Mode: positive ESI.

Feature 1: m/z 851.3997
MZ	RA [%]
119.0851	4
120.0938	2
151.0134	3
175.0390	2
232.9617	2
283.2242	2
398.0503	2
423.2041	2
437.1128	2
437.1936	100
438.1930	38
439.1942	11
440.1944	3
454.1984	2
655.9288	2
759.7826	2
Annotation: Ion formula probably C48H60NaO12+. This scan alone may not settle the call. (p = 0.77). tR 6.1 min.

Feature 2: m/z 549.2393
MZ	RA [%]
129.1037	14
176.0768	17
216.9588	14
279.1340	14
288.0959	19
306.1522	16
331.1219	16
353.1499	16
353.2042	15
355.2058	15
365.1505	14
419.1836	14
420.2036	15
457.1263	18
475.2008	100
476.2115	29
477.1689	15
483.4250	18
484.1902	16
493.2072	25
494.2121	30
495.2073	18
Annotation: Mass differences fit 3 H2O to 495.2073. tR 6.6 min.

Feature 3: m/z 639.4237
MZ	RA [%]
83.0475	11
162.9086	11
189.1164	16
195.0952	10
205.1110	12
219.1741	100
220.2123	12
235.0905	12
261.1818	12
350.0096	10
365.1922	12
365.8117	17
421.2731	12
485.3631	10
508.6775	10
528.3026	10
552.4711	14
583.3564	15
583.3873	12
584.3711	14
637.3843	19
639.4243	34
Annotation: Ion formula probably C39H59O7+. This ion alone may not settle the call. (p = 0.56). tR 8.6 min.
Fragment ions: m/z 83.0475 C5H7O+; m/z 219.1741 C15H23O+; m/z 261.1818 C17H25O2+; m/z 365.1922 C20H29O6+; m/z 421.2731 C28H37O3+; m/z 485.3631 C31H49O4+; m/z 583.3564 C35H51O7+ loss of C4H8; m/z 639.4243 C39H59O7+ (precursor)

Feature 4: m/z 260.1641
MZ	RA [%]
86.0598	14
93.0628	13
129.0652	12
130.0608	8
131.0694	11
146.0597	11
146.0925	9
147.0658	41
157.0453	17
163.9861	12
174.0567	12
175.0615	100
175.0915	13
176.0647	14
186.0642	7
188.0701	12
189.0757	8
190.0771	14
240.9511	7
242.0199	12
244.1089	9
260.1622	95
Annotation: [M+H]+ of C16H21NO2; best candidate, uncertain: 2-heptyl-3-hydroxy-4(1H)-Quinolone, CCCCCCCc1nc2ccccc2c(O)c1O. tR 8.4 min.

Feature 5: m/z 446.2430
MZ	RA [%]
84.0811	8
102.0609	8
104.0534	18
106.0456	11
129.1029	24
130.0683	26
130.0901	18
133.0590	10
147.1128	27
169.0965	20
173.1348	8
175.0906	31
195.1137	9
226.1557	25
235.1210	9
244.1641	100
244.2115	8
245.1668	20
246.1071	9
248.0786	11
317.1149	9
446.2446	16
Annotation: Ion formula probably C19H36N5O5S+. (p = 0.58). tR 0.5 min.
Fragment ions: m/z 84.0811 C5H10N+; m/z 104.0534 C4H10NS+; m/z 129.1029 C6H13N2O+; m/z 130.0683 C6H12NS+; m/z 147.1128 C6H15N2O2+; m/z 169.0965 C8H13N2O2+; m/z 173.1348 C10H21S+; m/z 175.0906 C7H15N2OS+; m/z 244.1641 C11H22N3O3+; m/z 244.2115 C11H26N5O+; m/z 246.1071 C9H16N3O5+; m/z 248.0786 C7H14N5O3S+; m/z 317.1149 C13H21N2O5S+; m/z 446.2446 C19H36N5O5S+ (precursor)

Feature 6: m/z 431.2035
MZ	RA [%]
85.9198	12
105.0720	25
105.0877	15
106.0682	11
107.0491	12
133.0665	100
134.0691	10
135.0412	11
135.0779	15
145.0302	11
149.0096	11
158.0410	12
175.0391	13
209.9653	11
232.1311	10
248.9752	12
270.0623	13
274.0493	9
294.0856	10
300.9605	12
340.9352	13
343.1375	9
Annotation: Ion formula probably C24H31O7+. This scan alone may not settle the call. Much of the strong signal is not assigned to this ion. tR 5.9 min.

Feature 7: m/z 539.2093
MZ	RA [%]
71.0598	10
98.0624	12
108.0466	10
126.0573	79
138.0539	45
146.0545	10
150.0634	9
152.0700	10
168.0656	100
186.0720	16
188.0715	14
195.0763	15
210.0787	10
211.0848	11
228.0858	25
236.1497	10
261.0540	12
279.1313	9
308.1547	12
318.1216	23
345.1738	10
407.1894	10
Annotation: Likely formula C21H34N2O14 ([M+H]+, ion C21H35N2O14+). (p = 0.79). tR 2.5 min.
Fragment ions: m/z 71.0598 C3H7N2+; m/z 138.0539 C7H8NO2+; m/z 152.0700 C8H10NO2+; m/z 168.0656 C8H10NO3+; m/z 188.0715 C11H10NO2+; m/z 195.0763 C9H11N2O3+; m/z 211.0848 C13H11N2O+; m/z 228.0858 C10H14NO5+; m/z 236.1497 C10H22NO5+; m/z 279.1313 C14H19N2O4+; m/z 345.1738 C13H29O10+; m/z 407.1894 C18H31O10+

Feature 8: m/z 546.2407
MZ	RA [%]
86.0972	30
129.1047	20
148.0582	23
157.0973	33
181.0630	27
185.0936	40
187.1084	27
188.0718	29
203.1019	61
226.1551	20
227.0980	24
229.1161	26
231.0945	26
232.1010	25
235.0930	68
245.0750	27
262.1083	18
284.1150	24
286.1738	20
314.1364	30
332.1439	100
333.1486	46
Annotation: Likely formula C22H35N5O11 ([M+H]+, ion C22H36N5O11+). Class: Polypeptides. This scan alone may not settle the call. (p = 0.91). tR 2.6 min.
Possible structures for C22H35N5O11 [M+H]+ (probability): 0.19 CC(C)C(NC(=O)C(N)CC(=O)O)C(=O)N1CCCC1C(=O)NC(CO)C(=O)NC(CCC(=O)O)C(=O)O (in silico); 0.81 not listed
Fragment ions: m/z 86.0972 C5H12N+; m/z 157.0973 C7H13N2O2+; m/z 187.1084 C8H15N2O3+; m/z 203.1019 C8H15N2O4+; m/z 226.1551 C11H20N3O2+; m/z 227.0980 C5H15N4O6+; m/z 231.0945 C4H15N4O7+; m/z 235.0930 C8H15N2O6+; m/z 245.0750 C9H13N2O6+; m/z 286.1738 C13H24N3O4+; m/z 332.1439 C13H22N3O7+

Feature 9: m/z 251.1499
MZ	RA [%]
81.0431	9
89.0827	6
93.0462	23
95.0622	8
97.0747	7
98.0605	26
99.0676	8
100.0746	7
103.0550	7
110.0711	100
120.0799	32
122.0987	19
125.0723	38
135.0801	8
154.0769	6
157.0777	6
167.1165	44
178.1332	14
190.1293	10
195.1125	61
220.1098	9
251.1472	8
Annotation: Ion formula probably C12H19N4O2+. (p = 0.72). tR 0.8 min.
Possible structures for C12H18N4O2 [M+H]+ (probability): 0.44 Cyclo(histidyl-leucyl), CC(C)CC1NC(=O)C(Cc2cnc[nH]2)NC1=O; 0.56 not listed
Fragment ions: m/z 81.0431 C4H5N2+; m/z 97.0747 C5H9N2+; m/z 98.0605 C5H8NO+; m/z 100.0746 C5H10NO+; m/z 103.0550 C8H7+; m/z 110.0711 C5H8N3+; m/z 120.0799 C8H10N+; m/z 135.0801 C9H11O+; m/z 167.1165 C9H15N2O+ loss of C3H4N2O; m/z 178.1332 C10H16N3+ loss of C2H3NO2; m/z 195.1125 C10H15N2O2+ loss of C2H4N2; m/z 251.1472 C12H19N4O2+ (precursor)

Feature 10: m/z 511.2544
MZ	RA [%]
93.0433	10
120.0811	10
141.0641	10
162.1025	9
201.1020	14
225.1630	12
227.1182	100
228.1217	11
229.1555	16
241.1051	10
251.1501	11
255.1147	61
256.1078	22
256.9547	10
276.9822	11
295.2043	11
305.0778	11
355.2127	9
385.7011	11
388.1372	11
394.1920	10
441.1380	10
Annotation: Likely formula C27H34N4O6 ([M+H]+, ion C27H35N4O6+). This scan alone may not settle the call. (p = 0.88). tR 4.7 min.
Fragment ions: m/z 93.0433 C5H5N2+; m/z 120.0811 C8H10N+; m/z 141.0641 C6H9N2O2+; m/z 162.1025 C9H12N3+; m/z 201.1020 C12H13N2O+; m/z 225.1630 C17H21+; m/z 227.1182 C14H15N2O+; m/z 229.1555 C11H21N2O3+; m/z 241.1051 C12H17O5+; m/z 255.1147 C20H15+; m/z 256.1078 C14H14N3O2+; m/z 295.2043 C21H27O+; m/z 394.1920 C26H24N3O+

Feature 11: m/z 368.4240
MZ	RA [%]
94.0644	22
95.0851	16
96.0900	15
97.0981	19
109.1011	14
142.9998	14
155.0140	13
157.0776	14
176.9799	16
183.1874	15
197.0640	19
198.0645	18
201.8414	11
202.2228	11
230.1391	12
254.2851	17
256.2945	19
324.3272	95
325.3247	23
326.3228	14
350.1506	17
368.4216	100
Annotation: Ion formula probably C25H54N+. This scan alone may not settle the call. Much of the strong signal is not assigned to this ion. tR 8.2 min.

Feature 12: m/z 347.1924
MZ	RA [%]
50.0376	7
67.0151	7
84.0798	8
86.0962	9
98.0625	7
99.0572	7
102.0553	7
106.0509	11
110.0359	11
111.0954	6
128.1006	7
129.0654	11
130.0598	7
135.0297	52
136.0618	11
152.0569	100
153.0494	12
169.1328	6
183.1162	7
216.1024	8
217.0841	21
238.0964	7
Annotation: Ion formula probably C14H27N4O6+. The call may need more than this one scan. (p = 0.64). tR 0.7 min.
Fragment ions: m/z 84.0798 C5H10N+; m/z 86.0962 C5H12N+; m/z 102.0553 C4H8NO2+; m/z 106.0509 C3H8NO3+; m/z 129.0654 C5H9N2O2+; m/z 130.0598 C4H8N3O2+; m/z 153.0494 C3H9N2O5+; m/z 169.1328 C9H17N2O+; m/z 216.1024 C13H14NO2+

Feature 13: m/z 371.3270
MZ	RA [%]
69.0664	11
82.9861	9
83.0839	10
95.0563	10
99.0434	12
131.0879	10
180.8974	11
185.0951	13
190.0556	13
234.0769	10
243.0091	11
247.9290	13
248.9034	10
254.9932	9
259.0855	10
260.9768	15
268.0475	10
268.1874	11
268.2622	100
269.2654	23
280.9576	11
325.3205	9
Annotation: Ion formula probably C21H43N2O3+. tR 6.1 min.

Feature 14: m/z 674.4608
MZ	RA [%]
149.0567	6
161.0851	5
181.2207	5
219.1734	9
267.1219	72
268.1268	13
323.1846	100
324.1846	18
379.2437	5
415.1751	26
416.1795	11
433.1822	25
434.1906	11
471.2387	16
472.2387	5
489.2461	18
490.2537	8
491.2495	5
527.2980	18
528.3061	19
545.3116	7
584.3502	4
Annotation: [M+NH4]+ of C39H60O8, probably CC(C)(C)c1cc(CCC(=O)OCC(CO)(CO)COC(=O)CCc2cc(C(C)(C)C)c(O)c(C(C)(C)C)c2)cc(C(C)(C)C)c1O. (p = 0.76). tR 8.6 min.
Possible structures for C39H60O8 [M+NH4]+ (probability): 0.76 CC(C)(C)c1cc(CCC(=O)OCC(CO)(CO)COC(=O)CCc2cc(C(C)(C)C)c(O)c(C(C)(C)C)c2)cc(C(C)(C)C)c1O; 0.24 not listed
Fragment ions: m/z 219.1734 C15H23O+; m/z 267.1219 C14H19O5+; m/z 323.1846 C18H27O5+; m/z 379.2437 C22H35O5+; m/z 433.1822 C23H29O8+; m/z 489.2461 C27H37O8+; m/z 545.3116 C31H45O8+

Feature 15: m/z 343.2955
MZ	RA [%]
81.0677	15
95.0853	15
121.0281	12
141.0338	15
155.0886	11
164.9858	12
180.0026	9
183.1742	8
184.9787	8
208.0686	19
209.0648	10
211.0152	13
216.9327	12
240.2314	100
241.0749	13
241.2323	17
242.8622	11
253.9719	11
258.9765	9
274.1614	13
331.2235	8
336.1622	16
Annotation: Composition C19H39N2O3+; not identified further. Much of the strong signal is not assigned to this ion. tR 5.5 min.

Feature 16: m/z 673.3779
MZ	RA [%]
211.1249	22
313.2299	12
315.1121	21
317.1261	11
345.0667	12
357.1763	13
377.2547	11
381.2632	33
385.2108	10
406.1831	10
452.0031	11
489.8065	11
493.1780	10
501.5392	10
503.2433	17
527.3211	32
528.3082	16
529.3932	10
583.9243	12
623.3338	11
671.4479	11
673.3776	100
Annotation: Ion formula probably C32H58NaO13+. tR 6.9 min.

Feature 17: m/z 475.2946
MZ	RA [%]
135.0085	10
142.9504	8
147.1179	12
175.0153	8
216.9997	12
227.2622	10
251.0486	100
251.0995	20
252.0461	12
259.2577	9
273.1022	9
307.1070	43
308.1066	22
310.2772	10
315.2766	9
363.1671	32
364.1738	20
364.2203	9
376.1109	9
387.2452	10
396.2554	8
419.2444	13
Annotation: Ion formula probably C28H44O4P+. tR 8.4 min.

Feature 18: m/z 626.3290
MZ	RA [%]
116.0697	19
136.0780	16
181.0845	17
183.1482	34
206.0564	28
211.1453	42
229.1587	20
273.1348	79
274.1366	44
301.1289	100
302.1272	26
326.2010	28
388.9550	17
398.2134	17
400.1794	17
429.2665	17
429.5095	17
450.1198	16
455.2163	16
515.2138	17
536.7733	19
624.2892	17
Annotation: Likely formula C31H43N7O7 ([M+H]+, ion C31H44N7O7+). This scan alone may not settle the call. (p = 0.78). tR 4.9 min.
Fragment ions: m/z 116.0697 C5H10NO2+; m/z 181.0845 C10H13O3+; m/z 183.1482 C10H19N2O+; m/z 206.0564 C9H8N3O3+; m/z 229.1587 C16H21O+; m/z 273.1348 C14H17N4O2+; m/z 302.1272 C19H16N3O+; m/z 326.2010 C11H28N5O6+; m/z 400.1794 C16H26N5O7+

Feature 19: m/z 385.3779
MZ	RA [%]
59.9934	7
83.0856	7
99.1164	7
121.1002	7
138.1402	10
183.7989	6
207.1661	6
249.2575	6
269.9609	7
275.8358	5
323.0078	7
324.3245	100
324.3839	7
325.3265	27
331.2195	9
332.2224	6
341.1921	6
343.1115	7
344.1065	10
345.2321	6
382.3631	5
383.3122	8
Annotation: Ion formula probably C23H49N2O2+. This scan alone may not settle the call. (p = 0.71). tR 7.7 min.
Fragment ions: m/z 83.0856 C6H11+; m/z 99.1164 C7H15+; m/z 121.1002 C9H13+; m/z 324.3245 C21H42NO+ loss of C2H7NO

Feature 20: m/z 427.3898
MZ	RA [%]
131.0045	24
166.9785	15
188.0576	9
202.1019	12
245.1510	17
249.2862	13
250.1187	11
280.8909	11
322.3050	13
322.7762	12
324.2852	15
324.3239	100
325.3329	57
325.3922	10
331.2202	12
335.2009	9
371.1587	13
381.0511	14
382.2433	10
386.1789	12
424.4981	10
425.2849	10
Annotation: Ion formula probably C25H51N2O3+. Much of the strong signal is not assigned to this ion. tR 7.4 min.

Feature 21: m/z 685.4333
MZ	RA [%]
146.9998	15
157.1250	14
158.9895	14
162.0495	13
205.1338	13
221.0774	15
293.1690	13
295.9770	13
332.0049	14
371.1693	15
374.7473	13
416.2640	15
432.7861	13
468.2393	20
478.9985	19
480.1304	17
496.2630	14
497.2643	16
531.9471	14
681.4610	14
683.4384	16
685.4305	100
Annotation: Composition C42H63NaO4P+; not identified further. This ion alone may not settle the call. tR 8.2 min.

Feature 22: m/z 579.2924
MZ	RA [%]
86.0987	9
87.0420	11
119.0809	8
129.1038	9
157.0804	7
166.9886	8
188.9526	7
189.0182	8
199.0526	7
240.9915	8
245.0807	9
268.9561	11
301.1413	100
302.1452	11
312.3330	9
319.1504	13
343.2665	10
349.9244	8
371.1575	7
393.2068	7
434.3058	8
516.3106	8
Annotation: Ion formula probably C32H44NaO8+. (p = 0.83). tR 7.4 min.
Fragment ions: m/z 245.0807 C14H13O4+; m/z 371.1575 C23H24NaO3+; m/z 393.2068 C25H29O4+

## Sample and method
Sample origin: Staphylococcus aureus
Instrument: maXis
Preparation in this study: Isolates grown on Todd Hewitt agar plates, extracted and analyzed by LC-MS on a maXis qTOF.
Medium: Todd Hewitt agar
Material: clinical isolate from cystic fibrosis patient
Title: CF Strains Todd Hewitt Agar
Accession: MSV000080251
